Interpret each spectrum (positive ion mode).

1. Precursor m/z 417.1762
[130.0829,42]
[138.0566,57]
[166.0508,73] "C8H8NO3+"
[177.0895,48]
[178.0510,58] "C9H8NO3+"
[207.0640,47]
[220.1139,47]
[221.0929,45] "C11H13N2O3+"
[234.1119,622] "C13H16NO3+"
[235.1151,136]
[239.0933,49] "C13H11N4O+"
[247.0947,49]
[258.0880,999] "C13H12N3O3+"
[259.0878,87] "C17H11N2O+"
[265.0827,47] "C12H13N2O5+"
-> Best ion formula, uncertain: C20H25N4O6+. RT 2.9 min.

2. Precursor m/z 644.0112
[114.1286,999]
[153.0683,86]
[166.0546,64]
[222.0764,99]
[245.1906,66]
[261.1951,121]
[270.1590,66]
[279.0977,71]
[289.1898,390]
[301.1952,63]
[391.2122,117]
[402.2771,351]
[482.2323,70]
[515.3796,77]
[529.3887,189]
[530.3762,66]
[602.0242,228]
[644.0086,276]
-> Low-mass fragments fit 114.1286 C7H16N+. No formula scored well. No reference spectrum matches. RT 4.4 min.

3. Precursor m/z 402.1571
[131.0869,166]
[173.1337,161] "C13H17+"
[175.0725,161]
[189.1258,187]
[199.1144,208] "C11H19OS+"
[201.1274,165] "C14H17O+"
[201.1575,252]
[208.0617,999] "C10H10NO4+"
[217.1247,353]
[221.0816,178] "C12H13O4+"
[227.1067,168] "C15H15O2+"
[247.1371,205] "C12H23O3S+"
[259.0829,252] "C11H15O7+"
[260.0747,182]
[302.1254,249] "C13H20NO7+"
[338.1454,175]
[366.1354,241]
[384.1474,315] "C18H26NO6S+"
-> Best ion formula, uncertain: C18H28NO7S+. RT 3.0 min.

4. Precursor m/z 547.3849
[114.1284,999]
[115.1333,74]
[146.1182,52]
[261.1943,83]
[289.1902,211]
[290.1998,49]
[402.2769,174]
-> Low-mass fragments fit 146.1182 C7H16NO2+, 114.1284 C7H16N+. Formula candidates: C30H51N4O5+, score 0.28. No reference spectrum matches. RT 4.3 min.

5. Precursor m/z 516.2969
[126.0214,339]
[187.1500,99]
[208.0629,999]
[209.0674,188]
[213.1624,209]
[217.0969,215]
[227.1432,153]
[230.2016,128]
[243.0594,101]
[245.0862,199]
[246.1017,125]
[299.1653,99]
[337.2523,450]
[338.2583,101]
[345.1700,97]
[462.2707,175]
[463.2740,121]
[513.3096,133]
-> Ion formula C26H46NO7S+; adduct and structure open. RT 4.2 min.

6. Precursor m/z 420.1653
[159.0797,81] "C11H11O+"
[159.1163,82] "C12H15+"
[169.1048,82]
[175.0759,199] "C11H11O2+"
[177.0916,98] "C11H13O2+"
[189.1255,103]
[199.1115,202] "C14H15O+"
[201.1291,92]
[203.0705,481] "C12H11O3+"
[203.1025,162]
[204.0718,91]
[217.1208,240]
[221.0818,999] "C12H13O4+"
[222.0865,122]
[227.1083,130] "C15H15O2+"
[235.1305,91]
[245.1140,113]
[297.1519,78]
-> C21H26NO8+; most likely C21H22O8 as [M+NH4]+. No structure assigned. RT 4.0 min.

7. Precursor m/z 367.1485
[114.1311,79]
[116.0755,67]
[131.0835,50]
[136.0446,52]
[145.0995,44]
[151.0335,46]
[178.0508,119] "C9H8NO3+"
[179.0631,40]
[190.0509,210] "C10H8NO3+"
[208.0612,999] "C10H10NO4+"
[209.0601,136] "C14H9O2+"
[218.0443,97] "C11H8NO4+"
[234.1131,102] "C13H16NO3+"
[248.1208,71]
[259.0886,58]
[271.1770,56]
[283.1732,80]
[309.1649,45]
-> Best ion formula, uncertain: C17H23N2O7+. RT 3.1 min.

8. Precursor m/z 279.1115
[123.1191,84]
[133.0683,75]
[144.0462,105]
[147.0758,71]
[172.1210,55]
[173.0567,64] "C9H10NaO2+"
[179.0201,55]
[179.1815,49]
[187.0293,73]
[217.0796,82]
[218.1189,75]
[233.1289,153]
[236.0560,999] "C12H9N2NaO2+•"
[237.0549,158]
[245.0605,50]
[246.1097,51]
[277.1788,135]
[279.1104,662] "C15H16N2NaO2+ (precursor)"
-> C15H16N2NaO2+; most likely C15H16N2O2 as [M+Na]+. No structure assigned. A better scan would help confirm this. RT 3.0 min.
Possible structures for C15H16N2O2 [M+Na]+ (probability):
  Quinolactacin B, CC(C)C1N=C(O)c2c1n(C)c1ccccc1c2=O: 15%
  something else: 85%

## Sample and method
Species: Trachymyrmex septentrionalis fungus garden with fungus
MS platform: maXis
Strain: JKS1884
Method: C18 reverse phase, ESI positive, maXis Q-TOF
Extract: dichloromethane-methanol 2:1
Material: fungus garden
Data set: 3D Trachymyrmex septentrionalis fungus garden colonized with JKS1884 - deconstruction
